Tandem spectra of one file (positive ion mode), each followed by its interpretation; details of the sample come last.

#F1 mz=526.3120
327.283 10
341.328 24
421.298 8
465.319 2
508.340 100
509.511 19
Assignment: Ion formula probably C24H49NO9P+. This scan alone may not settle the call. Some main peaks are unassigned, so the spectrum may be mixed. Eluted at 19.8 min.

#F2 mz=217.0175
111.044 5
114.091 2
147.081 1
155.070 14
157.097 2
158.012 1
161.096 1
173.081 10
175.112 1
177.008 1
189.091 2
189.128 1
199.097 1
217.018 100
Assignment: By mass alone: 111.044 C6H7O2+. Eluted at 19.8 min.

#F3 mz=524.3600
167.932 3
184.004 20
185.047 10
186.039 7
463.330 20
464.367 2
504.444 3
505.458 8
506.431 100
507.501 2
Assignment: Ion formula probably C26H53NO7P+. What was isolated is the M+2 isotope of that ion. Eluted at 19.7 min.

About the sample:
Organism: Homo sapiens
MS platform: LTQ Orbitrap Velos
Treatment: MERS-CoV delta4b mutant infection
Time: 0 hours
Material: Calu-3 2B4 cells
Method: lipidomics, positive mode
Project: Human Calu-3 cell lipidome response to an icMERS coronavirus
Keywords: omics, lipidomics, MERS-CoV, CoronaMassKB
